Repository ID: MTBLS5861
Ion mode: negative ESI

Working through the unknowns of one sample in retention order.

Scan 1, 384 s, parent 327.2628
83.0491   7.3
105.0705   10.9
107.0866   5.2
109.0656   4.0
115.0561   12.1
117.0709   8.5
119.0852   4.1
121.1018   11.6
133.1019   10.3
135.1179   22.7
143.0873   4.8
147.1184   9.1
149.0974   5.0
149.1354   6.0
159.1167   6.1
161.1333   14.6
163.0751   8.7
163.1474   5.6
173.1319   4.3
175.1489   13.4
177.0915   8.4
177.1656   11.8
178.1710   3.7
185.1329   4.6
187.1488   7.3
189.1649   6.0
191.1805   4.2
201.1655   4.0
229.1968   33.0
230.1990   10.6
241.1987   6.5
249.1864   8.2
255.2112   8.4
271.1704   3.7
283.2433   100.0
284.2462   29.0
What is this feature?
No confident match or formula. The spectrum may be mixed.

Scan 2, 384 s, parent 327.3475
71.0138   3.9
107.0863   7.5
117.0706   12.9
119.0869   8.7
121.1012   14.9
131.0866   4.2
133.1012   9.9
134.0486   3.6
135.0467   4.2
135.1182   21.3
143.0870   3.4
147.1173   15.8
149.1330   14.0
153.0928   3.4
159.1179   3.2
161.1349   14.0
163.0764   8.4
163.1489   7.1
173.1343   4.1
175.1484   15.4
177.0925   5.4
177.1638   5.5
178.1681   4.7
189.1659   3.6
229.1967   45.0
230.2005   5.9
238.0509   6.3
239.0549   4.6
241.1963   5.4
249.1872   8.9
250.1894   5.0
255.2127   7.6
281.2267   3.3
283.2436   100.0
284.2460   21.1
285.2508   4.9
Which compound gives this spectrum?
Unassigned. The spectrum may be mixed.

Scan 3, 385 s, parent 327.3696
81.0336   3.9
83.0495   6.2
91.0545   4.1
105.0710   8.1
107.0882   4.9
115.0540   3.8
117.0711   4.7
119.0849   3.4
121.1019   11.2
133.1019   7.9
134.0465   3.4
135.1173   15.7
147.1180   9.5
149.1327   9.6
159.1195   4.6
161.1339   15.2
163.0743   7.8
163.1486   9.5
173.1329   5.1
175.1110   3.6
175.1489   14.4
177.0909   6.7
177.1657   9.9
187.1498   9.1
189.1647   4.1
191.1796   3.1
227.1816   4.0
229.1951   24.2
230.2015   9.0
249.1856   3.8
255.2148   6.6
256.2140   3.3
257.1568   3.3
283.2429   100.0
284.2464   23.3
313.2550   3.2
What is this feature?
No confident match or formula. The spectrum may be mixed.

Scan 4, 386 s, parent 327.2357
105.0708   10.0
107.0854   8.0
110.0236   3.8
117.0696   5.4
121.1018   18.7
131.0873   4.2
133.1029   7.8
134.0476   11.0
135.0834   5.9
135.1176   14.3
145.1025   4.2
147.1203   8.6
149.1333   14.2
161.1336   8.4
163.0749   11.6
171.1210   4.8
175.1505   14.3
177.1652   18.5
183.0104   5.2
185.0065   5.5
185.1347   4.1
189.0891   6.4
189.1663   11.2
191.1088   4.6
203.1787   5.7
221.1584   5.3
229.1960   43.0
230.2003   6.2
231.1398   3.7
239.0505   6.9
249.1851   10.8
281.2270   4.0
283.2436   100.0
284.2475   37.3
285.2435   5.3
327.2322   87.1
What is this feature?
Precursor loses CO2 to 283.2436. The spectrum may be mixed.

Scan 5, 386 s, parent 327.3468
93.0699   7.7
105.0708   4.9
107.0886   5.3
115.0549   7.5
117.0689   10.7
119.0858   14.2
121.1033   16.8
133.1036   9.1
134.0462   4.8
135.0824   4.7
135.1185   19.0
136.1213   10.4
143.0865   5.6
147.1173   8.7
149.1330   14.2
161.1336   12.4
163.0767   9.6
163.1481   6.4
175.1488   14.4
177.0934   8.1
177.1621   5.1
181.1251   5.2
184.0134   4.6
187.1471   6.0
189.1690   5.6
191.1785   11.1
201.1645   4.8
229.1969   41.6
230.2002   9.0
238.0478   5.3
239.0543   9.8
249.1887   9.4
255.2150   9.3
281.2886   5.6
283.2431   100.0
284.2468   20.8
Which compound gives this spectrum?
No annotation. The spectrum may be mixed.

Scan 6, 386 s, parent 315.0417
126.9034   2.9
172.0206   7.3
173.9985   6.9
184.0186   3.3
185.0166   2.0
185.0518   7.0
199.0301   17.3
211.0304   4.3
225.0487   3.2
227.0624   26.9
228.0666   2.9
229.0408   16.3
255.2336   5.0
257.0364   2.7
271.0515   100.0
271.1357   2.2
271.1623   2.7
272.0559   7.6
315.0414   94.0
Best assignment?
Precursor loses CO2 to 271.0515, C3H2O3 to 229.0408. Ranked ion formulas (unconfirmed): C10H11N4O6S- (score 0.45, explains 75%).

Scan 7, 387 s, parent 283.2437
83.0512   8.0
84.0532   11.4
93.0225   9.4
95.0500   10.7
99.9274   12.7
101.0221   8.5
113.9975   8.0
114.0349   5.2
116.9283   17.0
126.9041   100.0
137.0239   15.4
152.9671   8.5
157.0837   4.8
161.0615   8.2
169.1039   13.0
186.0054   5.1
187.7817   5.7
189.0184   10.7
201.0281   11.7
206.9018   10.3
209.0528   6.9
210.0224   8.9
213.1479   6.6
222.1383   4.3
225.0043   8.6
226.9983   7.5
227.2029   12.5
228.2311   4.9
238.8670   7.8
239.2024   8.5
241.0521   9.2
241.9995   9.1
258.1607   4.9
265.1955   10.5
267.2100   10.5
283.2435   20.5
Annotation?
Composition C21H31-; not identified further. Possibly formed in the source.

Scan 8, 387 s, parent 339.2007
122.0699   0.7
137.0609   0.6
139.1113   0.7
163.0138   0.7
165.0912   0.6
170.0033   1.3
181.0101   0.6
183.0116   22.5 <C8H7O3S->
183.0820   0.9 <C13H11O->
183.1899   0.7
184.0192   11.3
184.8417   0.6
185.0045   0.7
185.0236   2.2
186.0177   0.6
197.0058   1.1
197.0258   1.8
221.0084   0.9
231.1548   0.6
238.1373   0.9
239.0140   0.5
239.0528   3.1
239.2932   0.7
240.9975   0.7
253.0632   0.5
254.1281   0.8
265.2508   0.7
279.2697   0.8
281.0658   2.8
281.2474   2.2
283.2640   4.6
294.0532   0.9
295.3009   0.7
298.0158   0.9
310.1045   0.6
339.2010   100.0 <C19H31O3S- precursor>
Which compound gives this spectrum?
Best ion formula, uncertain: C19H31O3S-. Class: Benzene and substituted derivatives. (p = 0.54).
Ranked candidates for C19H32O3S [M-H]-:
  4-tridecylbenzenesulfonic acid, CCCCCCCCCCCCCc1ccc(S(=O)(=O)O)cc1 (40%)
  none of these (60%)
